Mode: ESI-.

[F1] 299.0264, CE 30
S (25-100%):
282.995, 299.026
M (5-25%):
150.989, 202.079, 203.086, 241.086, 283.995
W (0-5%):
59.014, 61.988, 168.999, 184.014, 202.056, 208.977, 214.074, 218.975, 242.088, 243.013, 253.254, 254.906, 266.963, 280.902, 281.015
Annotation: Candidate ion formulas, none certain: C8H11O12-, score 0.34; C12H12ClN2O3S-, score 0.15. Elutes at 9.1 min.

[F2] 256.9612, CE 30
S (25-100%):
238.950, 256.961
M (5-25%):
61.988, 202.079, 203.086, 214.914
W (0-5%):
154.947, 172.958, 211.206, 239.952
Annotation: Reads as inorganic or metal-containing ion. Estimated probability 0.80. The spectrum may be mixed. Elutes at 9.0 min.

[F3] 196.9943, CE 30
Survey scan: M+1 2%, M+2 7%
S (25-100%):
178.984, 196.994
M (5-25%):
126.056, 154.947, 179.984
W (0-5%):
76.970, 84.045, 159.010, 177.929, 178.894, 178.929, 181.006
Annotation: Candidate ion formulas, none certain: C5H9O4S2-, score 0.28. Mass differences fit H2O to 178.984, C3H6 to 154.947. Elutes at 9.0 min.

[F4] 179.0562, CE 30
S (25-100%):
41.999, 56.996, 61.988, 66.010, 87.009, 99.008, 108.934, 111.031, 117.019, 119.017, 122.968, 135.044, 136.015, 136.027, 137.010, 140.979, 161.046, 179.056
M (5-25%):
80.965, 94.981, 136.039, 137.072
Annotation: Ion formula probably C6H11O6-. The spectrum may be mixed. Elutes at 9.0 min.

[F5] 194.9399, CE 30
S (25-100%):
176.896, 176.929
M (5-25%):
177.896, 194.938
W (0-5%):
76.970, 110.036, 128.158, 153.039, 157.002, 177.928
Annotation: Reads as inorganic or metal-containing ion. Estimated probability 0.80. The spectrum may be mixed. Elutes at 9.1 min.

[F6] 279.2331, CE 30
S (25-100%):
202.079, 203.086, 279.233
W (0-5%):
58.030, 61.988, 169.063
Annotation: Ion formula probably C18H31O2-. Much of the strong signal is not assigned to this ion. The spectrum may be mixed. Elutes at 9.0 min.

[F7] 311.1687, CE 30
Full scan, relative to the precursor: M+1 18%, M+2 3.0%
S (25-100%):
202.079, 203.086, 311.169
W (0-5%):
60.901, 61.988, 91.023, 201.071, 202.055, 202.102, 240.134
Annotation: Ion formula probably C17H27O3S-. Elutes at 9.1 min.

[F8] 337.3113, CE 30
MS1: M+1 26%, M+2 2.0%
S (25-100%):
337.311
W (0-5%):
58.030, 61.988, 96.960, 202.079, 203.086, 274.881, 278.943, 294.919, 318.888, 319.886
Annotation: Composition C22H41O2-; not identified further. Elutes at 9.0 min.

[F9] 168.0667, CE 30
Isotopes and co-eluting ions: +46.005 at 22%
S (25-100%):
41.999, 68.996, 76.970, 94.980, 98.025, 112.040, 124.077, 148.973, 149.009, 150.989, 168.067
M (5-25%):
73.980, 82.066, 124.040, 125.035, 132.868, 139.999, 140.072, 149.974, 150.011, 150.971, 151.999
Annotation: Ion formula probably C8H10NO3-. This scan alone may not settle the call. Elutes at 9.0 min.

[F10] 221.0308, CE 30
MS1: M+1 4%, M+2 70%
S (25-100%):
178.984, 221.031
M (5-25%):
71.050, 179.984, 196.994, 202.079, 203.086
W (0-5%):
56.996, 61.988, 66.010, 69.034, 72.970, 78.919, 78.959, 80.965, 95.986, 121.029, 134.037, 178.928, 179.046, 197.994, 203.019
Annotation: Candidate ion formulas, none certain: C7H9O8-, score 0.68. If right, neutral C7H10O8, [M-H]-. If C7H9O8-: fragments: 178.984 C4H3O8-, 71.050 C4H7O-. Mass differences fit C3H6 to 178.984. Elutes at 9.0 min.

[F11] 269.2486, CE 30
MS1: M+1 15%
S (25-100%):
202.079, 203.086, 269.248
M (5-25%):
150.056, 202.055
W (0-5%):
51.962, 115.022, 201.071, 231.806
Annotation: Ion formula probably C17H33O2-. Much of the strong signal is not assigned to this ion. Elutes at 9.0 min.

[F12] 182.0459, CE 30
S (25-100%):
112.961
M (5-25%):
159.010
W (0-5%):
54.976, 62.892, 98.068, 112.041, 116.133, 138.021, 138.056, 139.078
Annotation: Ion formula probably C8H8NO4-. This ion alone may not settle the call. Much of the strong signal is not assigned to this ion. The spectrum may be mixed. Elutes at 9.1 min.

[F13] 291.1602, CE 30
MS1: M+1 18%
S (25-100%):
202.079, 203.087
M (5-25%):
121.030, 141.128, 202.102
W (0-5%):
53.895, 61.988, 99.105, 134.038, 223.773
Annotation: Likely formula C17H24O4 ([M-H]-, ion C17H23O4-). Elutes at 9.1 min.

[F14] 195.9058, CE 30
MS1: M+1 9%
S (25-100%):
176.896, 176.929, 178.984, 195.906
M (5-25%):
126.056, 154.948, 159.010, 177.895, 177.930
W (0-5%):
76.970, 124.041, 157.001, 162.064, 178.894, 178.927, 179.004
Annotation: Reads as inorganic or metal-containing ion. Estimated probability 0.80. Elutes at 9.0 min.

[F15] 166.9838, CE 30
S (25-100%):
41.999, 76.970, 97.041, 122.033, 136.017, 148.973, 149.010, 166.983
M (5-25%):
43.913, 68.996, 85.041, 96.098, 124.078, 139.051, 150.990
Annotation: Reads as inorganic or metal-containing ion. This scan alone may not settle the call. Estimated probability 0.78. The spectrum may be mixed. Elutes at 9.1 min.

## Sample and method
Mass spectrometer: Thermo Orbitrap Exploris 120
Run type: pooled QC
Sample: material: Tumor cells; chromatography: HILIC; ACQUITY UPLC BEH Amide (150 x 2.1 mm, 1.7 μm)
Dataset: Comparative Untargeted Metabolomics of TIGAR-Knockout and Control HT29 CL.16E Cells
